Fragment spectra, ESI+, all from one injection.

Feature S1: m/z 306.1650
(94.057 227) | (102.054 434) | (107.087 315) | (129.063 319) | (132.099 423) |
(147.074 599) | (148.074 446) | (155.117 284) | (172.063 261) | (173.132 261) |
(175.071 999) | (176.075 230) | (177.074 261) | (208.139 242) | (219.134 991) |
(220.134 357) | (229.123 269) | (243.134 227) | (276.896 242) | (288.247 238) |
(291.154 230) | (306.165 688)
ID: The ion is C12H24N3O6+. A better scan would help confirm this. tR 0.8 min.

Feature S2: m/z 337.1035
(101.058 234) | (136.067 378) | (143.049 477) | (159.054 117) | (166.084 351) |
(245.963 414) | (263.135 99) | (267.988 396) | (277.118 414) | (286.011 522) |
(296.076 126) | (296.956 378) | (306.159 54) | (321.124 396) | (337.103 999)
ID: The ion is C18H18NaO5+. Another ion of the same compound would help confirm this. tR 0.9 min.

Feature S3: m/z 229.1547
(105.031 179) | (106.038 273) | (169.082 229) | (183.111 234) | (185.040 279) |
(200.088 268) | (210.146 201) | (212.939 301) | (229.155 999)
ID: Best ion formula, uncertain: C11H21N2O3+. Another ion of the same compound would help confirm this. tR 1.0 min.

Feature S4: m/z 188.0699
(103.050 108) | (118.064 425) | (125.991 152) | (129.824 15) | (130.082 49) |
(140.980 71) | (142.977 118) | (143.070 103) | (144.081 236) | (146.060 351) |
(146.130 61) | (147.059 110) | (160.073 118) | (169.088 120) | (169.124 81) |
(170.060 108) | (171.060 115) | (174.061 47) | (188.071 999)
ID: The ion is C11H10NO2+. tR 1.1 min.

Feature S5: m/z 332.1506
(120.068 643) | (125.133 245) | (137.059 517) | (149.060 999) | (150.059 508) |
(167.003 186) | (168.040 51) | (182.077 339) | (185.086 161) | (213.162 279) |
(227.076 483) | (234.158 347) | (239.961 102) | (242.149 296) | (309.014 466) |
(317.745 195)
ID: Best ion formula, uncertain: C18H22NO5+. A better scan would help confirm this. tR 1.1 min.

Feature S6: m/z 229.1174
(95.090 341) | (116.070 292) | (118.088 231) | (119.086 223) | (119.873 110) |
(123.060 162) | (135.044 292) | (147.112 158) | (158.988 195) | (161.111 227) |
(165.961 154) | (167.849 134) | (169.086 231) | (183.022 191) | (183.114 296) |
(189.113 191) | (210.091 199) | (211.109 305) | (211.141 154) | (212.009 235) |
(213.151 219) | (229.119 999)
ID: The ion is C10H17N2O4+. A better scan would help confirm this. tR 1.1 min.

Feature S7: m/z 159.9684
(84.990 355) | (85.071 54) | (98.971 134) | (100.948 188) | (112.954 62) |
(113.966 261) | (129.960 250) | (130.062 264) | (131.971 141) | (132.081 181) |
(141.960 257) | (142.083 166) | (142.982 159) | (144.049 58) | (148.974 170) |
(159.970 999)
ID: Best ion formula, uncertain: C4H2NO4S+. A better scan would help confirm this. tR 1.1 min.

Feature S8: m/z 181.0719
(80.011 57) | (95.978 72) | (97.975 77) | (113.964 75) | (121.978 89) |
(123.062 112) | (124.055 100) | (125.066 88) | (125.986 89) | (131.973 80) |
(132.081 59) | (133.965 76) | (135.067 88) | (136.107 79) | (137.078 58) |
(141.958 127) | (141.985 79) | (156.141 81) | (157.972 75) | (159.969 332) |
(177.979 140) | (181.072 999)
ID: Best ion formula, uncertain: C7H9N4O2+. This spectrum alone may not be enough to confirm it. tR 1.2 min.

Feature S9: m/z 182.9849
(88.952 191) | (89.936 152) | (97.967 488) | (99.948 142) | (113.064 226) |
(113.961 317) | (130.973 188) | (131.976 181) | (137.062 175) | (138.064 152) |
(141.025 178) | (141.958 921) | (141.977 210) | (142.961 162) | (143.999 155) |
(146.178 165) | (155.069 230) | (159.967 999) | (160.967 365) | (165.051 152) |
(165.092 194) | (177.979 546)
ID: Likely inorganic or metal-containing ion. A better scan would help confirm this. tR 1.2 min.

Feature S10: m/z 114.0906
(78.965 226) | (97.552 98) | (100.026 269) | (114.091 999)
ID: The ion is C6H12NO+. A better scan would help confirm this. tR 1.4 min.

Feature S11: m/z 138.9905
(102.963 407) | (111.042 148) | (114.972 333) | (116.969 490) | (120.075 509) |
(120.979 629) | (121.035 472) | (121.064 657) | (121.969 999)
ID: Likely inorganic or metal-containing ion. A better scan would help confirm this. tR 1.4 min.

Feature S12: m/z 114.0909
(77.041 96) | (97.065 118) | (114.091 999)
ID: The ion is C6H12NO+. A better scan would help confirm this. tR 1.4 min.
Annotated peaks: m/z 114.091 C6H12NO+ precursor; m/z 97.065 C6H9O+

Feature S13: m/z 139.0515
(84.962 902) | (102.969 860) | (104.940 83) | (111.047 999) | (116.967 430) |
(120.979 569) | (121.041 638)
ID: Likely formula C6H6N2O2 ([M+H]+, ion C6H7N2O2+). tR 1.4 min.

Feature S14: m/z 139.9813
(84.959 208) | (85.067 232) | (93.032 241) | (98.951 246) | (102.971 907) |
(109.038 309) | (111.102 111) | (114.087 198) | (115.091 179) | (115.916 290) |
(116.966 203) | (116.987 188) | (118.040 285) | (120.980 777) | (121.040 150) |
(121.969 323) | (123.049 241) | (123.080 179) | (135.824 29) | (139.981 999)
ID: Likely inorganic or metal-containing ion. A better scan would help confirm this. tR 1.4 min.

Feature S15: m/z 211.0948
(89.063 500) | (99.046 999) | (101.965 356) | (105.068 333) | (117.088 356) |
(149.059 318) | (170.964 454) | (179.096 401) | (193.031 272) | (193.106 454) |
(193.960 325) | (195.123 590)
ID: The ion is C11H15O4+. A better scan would help confirm this. Much of the strong signal is not assigned to this ion. tR 1.5 min.

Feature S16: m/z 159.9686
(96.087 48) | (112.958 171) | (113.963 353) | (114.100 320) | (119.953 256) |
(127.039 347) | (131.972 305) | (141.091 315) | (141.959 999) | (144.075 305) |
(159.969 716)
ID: Best ion formula, uncertain: C4H2NO4S+. A better scan would help confirm this. tR 1.5 min.

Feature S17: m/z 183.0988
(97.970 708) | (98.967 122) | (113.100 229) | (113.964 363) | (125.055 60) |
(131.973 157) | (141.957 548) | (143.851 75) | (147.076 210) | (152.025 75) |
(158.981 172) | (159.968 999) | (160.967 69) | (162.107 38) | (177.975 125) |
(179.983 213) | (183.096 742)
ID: Likely inorganic or metal-containing ion. tR 1.6 min.

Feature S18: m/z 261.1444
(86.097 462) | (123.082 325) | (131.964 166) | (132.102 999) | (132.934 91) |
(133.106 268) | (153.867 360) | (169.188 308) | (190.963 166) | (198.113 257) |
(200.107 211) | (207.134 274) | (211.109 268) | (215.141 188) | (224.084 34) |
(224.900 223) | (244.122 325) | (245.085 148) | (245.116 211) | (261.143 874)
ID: [M+H]+ of C11H20N2O5; a weak lead is gamma-Glutamylleucine, CC(C)CC(NC(=O)CCC(N)C(=O)O)C(=O)O or something close to it. tR 1.6 min.

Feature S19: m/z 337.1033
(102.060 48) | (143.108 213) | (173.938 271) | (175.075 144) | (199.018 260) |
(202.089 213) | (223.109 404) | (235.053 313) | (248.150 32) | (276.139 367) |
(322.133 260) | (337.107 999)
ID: The ion is C18H18NaO5+. Another ion of the same compound would help confirm this. tR 1.6 min.

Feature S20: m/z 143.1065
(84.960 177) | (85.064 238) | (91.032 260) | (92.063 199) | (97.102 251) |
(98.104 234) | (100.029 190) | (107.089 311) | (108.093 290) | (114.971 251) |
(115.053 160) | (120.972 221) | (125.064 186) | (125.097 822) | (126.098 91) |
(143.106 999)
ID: Likely formula C8H14O2 ([M+H]+, ion C8H15O2+). tR 1.7 min.

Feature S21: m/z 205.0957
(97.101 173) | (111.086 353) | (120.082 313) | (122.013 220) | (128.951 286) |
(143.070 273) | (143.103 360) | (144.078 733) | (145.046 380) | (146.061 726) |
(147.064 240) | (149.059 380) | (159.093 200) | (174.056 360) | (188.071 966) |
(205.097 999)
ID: The ion is C11H13N2O2+. A better scan would help confirm this. tR 1.7 min.

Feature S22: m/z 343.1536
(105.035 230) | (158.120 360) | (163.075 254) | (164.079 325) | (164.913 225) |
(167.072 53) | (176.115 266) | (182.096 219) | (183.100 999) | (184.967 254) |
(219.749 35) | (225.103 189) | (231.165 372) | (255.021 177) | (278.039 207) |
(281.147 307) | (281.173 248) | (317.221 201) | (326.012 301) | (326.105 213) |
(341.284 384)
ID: Best ion formula, uncertain: C20H23O5+. A better scan would help confirm this. Much of the strong signal is not assigned to this ion. tR 1.7 min.

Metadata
Organism: Homo sapiens
Instrument: maXis
Method: C18 positive ESI, maXis Q-TOF
Time: week 9
Treatment: personal products resumed
Material: skin swab, Arm
Clinical group: healthy
Project: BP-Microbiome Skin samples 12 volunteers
